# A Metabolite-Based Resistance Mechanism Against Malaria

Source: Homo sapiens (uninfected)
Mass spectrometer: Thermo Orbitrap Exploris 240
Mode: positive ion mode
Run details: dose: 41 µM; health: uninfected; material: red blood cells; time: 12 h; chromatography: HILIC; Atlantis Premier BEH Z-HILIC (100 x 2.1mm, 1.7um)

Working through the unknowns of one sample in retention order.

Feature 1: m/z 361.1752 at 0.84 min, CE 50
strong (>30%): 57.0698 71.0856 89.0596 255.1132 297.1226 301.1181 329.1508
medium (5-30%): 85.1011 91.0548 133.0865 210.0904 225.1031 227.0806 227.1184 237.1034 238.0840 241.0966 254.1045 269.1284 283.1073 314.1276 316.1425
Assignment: Ion C19H25N2O5+, likely [M+H]+ of C19H24N2O5; structure open. Confidence 0.84.
Peak assignments: 57.0698 C4H9+ | 71.0856 C5H11+ | 85.1011 C6H13+ | 91.0548 C7H7+ | 210.0904 C14H12NO+ | 227.0806 C13H11N2O2+ | 227.1184 C14H15N2O+ | 238.0840 C12H14O5+• | 241.0966 C14H13N2O2+ | 254.1045 C15H14N2O2+• | 255.1132 C15H15N2O2+ | 269.1284 C16H17N2O2+ | 283.1073 C16H15N2O3+ | 297.1226 C17H17N2O3+ | 301.1181 C16H17N2O4+ | 316.1425 C17H20N2O4+•

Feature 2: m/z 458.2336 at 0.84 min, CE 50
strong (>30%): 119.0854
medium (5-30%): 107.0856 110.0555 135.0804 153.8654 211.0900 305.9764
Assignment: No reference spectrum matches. No confident formula. Small ions: 135.0804 C9H11O+, 119.0854 C9H11+, 107.0856 C8H11+.

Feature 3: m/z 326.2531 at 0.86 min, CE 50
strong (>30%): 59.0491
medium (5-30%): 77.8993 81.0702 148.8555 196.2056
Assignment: Ion formula probably C15H36NO6+. Confidence 0.52.
Peak assignments: 59.0491 C3H7O+ | 81.0702 C6H9+ | 196.2056 C13H26N+

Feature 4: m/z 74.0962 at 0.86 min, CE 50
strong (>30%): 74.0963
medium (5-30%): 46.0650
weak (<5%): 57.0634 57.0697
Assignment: The ion is C4H12N+. Likely class: Organonitrogen compounds. May be an in-source fragment. Confidence 1.00.
Peak assignments: 46.0650 C2H8N+ | 57.0697 C4H9+ | 74.0963 C4H12N+ (precursor)

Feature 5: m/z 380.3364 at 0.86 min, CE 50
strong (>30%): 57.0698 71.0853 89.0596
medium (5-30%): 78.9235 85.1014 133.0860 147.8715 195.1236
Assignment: [M+NH4]+ of C20H42O5; probably 3,6,9,12-Tetraoxatetracosan-1-ol, CCCCCCCCCCCCOCCOCCOCCOCCO or a near isomer. Likely class: Organooxygen compounds. Confidence 0.80.
Peak assignments: 57.0698 C4H9+ | 71.0853 C5H11+ | 85.1014 C6H13+ | 195.1236 C8H19O5+
Structure candidates for C20H42O5 [M+NH4]+, most likely first: 3,6,9,12-Tetraoxatetracosan-1-ol, CCCCCCCCCCCCOCCOCCOCCOCCO: 0.80 | 2-[2-[2-[2-(5-methylundecoxy)ethoxy]ethoxy]ethoxy]ethanol, CCCCCCC(C)CCCCOCCOCCOCCOCCO: 0.05 | not listed: 0.15

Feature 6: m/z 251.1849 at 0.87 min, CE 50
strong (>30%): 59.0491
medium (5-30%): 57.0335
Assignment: [M+H]+ of C12H26O5; best candidate, uncertain: Tetrapropylene glycol, CC(O)COC(C)COC(C)COC(C)CO. Likely class: Organooxygen compounds. Confidence 0.52.
Peak assignments: 57.0335 C3H5O+ | 59.0491 C3H7O+
Structure candidates for C12H26O5 [M+H]+, most likely first: Tetrapropylene glycol, CC(O)COC(C)COC(C)COC(C)CO: 0.52 | CC(O)COCC(C)OC(C)COCC(C)O: 0.07 | 1-[2-[2-(2-hydroxypropoxy)propoxy]propoxy]propan-2-ol, CC(O)COCC(C)OCC(C)OCC(C)O: 0.06 | 3-[3-[3-(3-hydroxypropoxy)propoxy]propoxy]propan-1-ol, OCCCOCCCOCCCOCCCO: 0.04 | not listed: 0.31

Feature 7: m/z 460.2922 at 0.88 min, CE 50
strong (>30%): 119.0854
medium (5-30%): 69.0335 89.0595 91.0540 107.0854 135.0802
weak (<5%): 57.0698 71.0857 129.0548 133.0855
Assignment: [M+NH4]+ of C20H42O8S; a weak lead is CCCCCCCCCCCCOCCOCCOCCOCCOS(=O)(=O)O or something close to it. Likely class: Organic sulfuric acids and derivatives. A better scan would help confirm this. Confidence 0.63. The spectrum may be mixed.
Peak assignments: 57.0698 C4H9+ | 69.0335 C4H5O+ | 89.0595 C4H9O2+ | 91.0540 C7H7+ | 107.0854 C8H11+ | 119.0854 C9H11+ | 133.0855 C6H13O3+ | 135.0802 C9H11O+
Structure candidates for C20H42O8S [M+NH4]+, most likely first: CCCCCCCCCCCCOCCOCCOCCOCCOS(=O)(=O)O: 0.63 | not listed: 0.37

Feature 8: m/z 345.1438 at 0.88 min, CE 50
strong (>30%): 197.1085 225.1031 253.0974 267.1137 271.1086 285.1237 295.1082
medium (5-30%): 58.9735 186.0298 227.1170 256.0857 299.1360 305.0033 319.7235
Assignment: Ion C18H21N2O5+, likely [M+H]+ of C18H20N2O5; structure open.

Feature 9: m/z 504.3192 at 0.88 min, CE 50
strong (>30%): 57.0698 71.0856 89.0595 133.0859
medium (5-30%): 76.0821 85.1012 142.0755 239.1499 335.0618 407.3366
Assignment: [M+NH4]+ of C22H46O9S; a weak lead is C12-alkyl-5-ethoxy-sulfate, CCCCCCCCCCCCOCCOCCOCCOCCOCCOS(=O)(=O)O or something close to it. Confidence 0.67.
Peak assignments: 57.0698 C4H9+ | 71.0856 C5H11+ | 85.1012 C6H13+ | 89.0595 C4H9O2+ | 133.0859 C6H13O3+ | 407.3366 C22H47O6+
Structure candidates for C22H46O9S [M+NH4]+, most likely first: C12-alkyl-5-ethoxy-sulfate, CCCCCCCCCCCCOCCOCCOCCOCCOCCOS(=O)(=O)O: 0.67 | not listed: 0.33

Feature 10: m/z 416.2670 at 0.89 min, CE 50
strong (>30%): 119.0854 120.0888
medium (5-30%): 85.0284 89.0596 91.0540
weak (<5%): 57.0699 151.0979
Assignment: [M+NH4]+ of C18H38O7S; a weak lead is 2-[2-(2-dodecoxyethoxy)ethoxy]ethyl hydrogen sulfate, CCCCCCCCCCCCOCCOCCOCCOS(=O)(=O)O or something close to it. Likely class: Organic sulfuric acids and derivatives. A better scan would help confirm this. Confidence 0.63.
Peak assignments: 57.0699 C4H9+ | 85.0284 C4H5O2+ | 89.0596 C4H9O2+ | 91.0540 C7H7+ | 119.0854 C9H11+
Structure candidates for C18H38O7S [M+NH4]+, most likely first: 2-[2-(2-dodecoxyethoxy)ethoxy]ethyl hydrogen sulfate, CCCCCCCCCCCCOCCOCCOCCOS(=O)(=O)O: 0.63 | not listed: 0.37

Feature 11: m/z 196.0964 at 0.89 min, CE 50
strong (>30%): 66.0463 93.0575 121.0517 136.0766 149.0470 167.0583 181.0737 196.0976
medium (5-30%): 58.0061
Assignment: Ion C10H14NO3+, likely [M+H]+ of C10H13NO3; structure open. Likely class: Benzene and substituted derivatives. Confidence 0.78.
Peak assignments: 93.0575 C6H7N+• | 121.0517 C7H7NO+• | 136.0766 C8H10NO+ | 149.0470 C8H7NO2+• | 167.0583 C8H9NO3+• | 181.0737 C9H11NO3+• | 196.0976 C10H14NO3+ (precursor)
Structure candidates for C10H13NO3 [M+H]+, most likely first: Damascenine, CNc1c(OC)cccc1C(=O)OC: 0.22 | not listed: 0.78

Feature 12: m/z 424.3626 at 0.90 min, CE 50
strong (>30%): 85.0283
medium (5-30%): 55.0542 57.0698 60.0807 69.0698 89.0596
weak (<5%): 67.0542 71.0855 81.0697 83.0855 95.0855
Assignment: [M+NH4]+ of C22H46O6; a weak lead is Laureth-5, CCCCCCCCCCCCOCCOCCOCCOCCOCCO or something close to it. A better scan would help confirm this. Confidence 0.65. The spectrum may be mixed.
Peak assignments: 55.0542 C4H7+ | 57.0698 C4H9+ | 69.0698 C5H9+ | 85.0283 C4H5O2+
Structure candidates for C22H46O6 [M+NH4]+, most likely first: Laureth-5, CCCCCCCCCCCCOCCOCCOCCOCCOCCO: 0.65 | not listed: 0.35

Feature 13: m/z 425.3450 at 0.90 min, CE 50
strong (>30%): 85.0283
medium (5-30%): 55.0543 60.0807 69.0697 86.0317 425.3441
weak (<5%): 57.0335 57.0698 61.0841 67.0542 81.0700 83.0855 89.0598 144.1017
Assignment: The ion is C25H46NO4+. Likely class: Fatty Acyls. What was isolated is the M+1 isotope of that ion. Confidence 0.96.

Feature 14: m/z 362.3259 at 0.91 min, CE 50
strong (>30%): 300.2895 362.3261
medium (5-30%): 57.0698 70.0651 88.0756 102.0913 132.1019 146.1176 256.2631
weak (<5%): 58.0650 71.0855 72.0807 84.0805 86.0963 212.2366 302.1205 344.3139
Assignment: [M+H]+ of C20H43NO4; a weak lead is CCCCCCCCCCCCN(CCOCCO)CCOCCO or something close to it. Likely class: Organonitrogen compounds. Confidence 0.55.
Peak assignments: 57.0698 C4H9+ | 58.0650 C3H8N+ | 70.0651 C4H8N+ | 71.0855 C5H11+ | 72.0807 C4H10N+ | 84.0805 C5H10N+ | 86.0963 C5H12N+ | 88.0756 C4H10NO+ | 102.0913 C5H12NO+ | 132.1019 C6H14NO2+ | 146.1176 C7H16NO2+ | 212.2366 C14H30N+ | 256.2631 C16H34NO+ | 300.2895 C18H38NO2+ | 362.3261 C20H44NO4+ (precursor)
Structure candidates for C20H43NO4 [M+H]+, most likely first: CCCCCCCCCCCCN(CCOCCO)CCOCCO: 0.55 | not listed: 0.45

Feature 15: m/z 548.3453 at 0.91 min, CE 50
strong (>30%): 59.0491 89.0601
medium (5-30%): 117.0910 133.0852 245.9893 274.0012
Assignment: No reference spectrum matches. No confident formula. Small ions: 117.0910 C6H13O2+, 59.0491 C3H7O+. The spectrum may be mixed.

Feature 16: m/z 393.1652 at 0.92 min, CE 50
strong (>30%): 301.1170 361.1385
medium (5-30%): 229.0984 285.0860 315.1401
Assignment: Ion formula probably C19H25N2O7+. This ion alone may not settle the call.

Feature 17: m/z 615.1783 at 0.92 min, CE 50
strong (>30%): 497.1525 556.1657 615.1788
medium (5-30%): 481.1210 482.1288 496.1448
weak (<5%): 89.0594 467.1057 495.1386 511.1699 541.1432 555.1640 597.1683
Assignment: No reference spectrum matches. Ranked ion formulas (unconfirmed): C27H32N2NaO13+ (95% of fragment height). Small ions: 89.0594 C4H9O2+.

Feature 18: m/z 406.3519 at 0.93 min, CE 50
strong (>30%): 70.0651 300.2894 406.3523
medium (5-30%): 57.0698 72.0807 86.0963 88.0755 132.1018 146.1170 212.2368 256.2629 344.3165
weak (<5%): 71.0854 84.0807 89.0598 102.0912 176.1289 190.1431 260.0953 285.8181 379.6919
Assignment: [M+H]+ of C22H47NO5; a weak lead is CCCCCCCCCCCCN(CCOCCO)CCOCCOCCO or something close to it. Likely class: Organonitrogen compounds. Confidence 0.69.
Peak assignments: 57.0698 C4H9+ | 70.0651 C4H8N+ | 71.0854 C5H11+ | 72.0807 C4H10N+ | 84.0807 C5H10N+ | 86.0963 C5H12N+ | 88.0755 C4H10NO+ | 102.0912 C5H12NO+ | 132.1018 C6H14NO2+ | 146.1170 C7H16NO2+ | 190.1431 C9H20NO3+ | 212.2368 C14H30N+ | 256.2629 C16H34NO+ | 300.2894 C18H38NO2+ | 344.3165 C20H42NO3+ | 406.3523 C22H48NO5+ (precursor)
Structure candidates for C22H47NO5 [M+H]+, most likely first: CCCCCCCCCCCCN(CCOCCO)CCOCCOCCO: 0.69 | CCCCCCCCCCCCN(CCO)CCOCCOCCOCCO: 0.03 | not listed: 0.28

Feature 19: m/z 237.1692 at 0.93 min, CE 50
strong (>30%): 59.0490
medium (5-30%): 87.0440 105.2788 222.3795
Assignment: Ion C11H25O5+, likely [M+H]+ of C11H24O5; structure open. Likely class: Organooxygen compounds. Confidence 0.97.
Peak assignments: 59.0490 C3H7O+ | 87.0440 C4H7O2+
Structure candidates for C11H24O5 [M+H]+, most likely first: 1,1-diethoxy-2-[2-(2-methoxyethoxy)ethoxy]ethane, CCOC(COCCOCCOC)OCC: 0.36 | not listed: 0.64

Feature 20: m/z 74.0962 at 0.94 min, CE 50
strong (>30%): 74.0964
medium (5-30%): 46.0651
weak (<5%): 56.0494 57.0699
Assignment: The ion is C4H12N+. Likely class: Organonitrogen compounds. May be an in-source fragment. Confidence 1.00.
Peak assignments: 46.0651 C2H8N+ | 57.0699 C4H9+ | 74.0964 C4H12N+ (precursor)

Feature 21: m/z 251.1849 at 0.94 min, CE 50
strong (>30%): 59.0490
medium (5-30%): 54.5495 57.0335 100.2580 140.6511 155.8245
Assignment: The ion is C12H27O5+. Confidence 0.98.
Peak assignments: 57.0335 C3H5O+ | 59.0490 C3H7O+
Structure candidates for C12H26O5 [M+H]+, most likely first: Tetrapropylene glycol, CC(O)COC(C)COC(C)COC(C)CO: 0.44 | CC(O)COC(C)COCC(C)OCC(C)O: 0.17 | CCC(O)OC(C)COCC(C)OC(O)CC: 0.08 | not listed: 0.31

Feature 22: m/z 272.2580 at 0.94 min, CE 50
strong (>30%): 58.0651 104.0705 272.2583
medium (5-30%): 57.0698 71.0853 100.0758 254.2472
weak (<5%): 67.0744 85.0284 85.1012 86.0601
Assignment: [M+H]+ of C16H33NO2; probably 2-(Dodecyldimethylammonio)acetate, CCCCCCCCCCCC[N+](C)(C)CC(=O)[O-] or a near isomer. Likely class: Carboxylic acids and derivatives. Confidence 0.81.
Peak assignments: 57.0698 C4H9+ | 58.0651 C3H8N+ | 71.0853 C5H11+ | 85.0284 C4H5O2+ | 85.1012 C6H13+ | 86.0601 C4H8NO+ | 100.0758 C5H10NO+ | 104.0705 C4H10NO2+ | 254.2472 C16H32NO+ | 272.2583 C16H34NO2+ (precursor)
Structure candidates for C16H33NO2 [M+H]+, most likely first: 2-(Dodecyldimethylammonio)acetate, CCCCCCCCCCCC[N+](C)(C)CC(=O)[O-]: 0.81 | not listed: 0.19
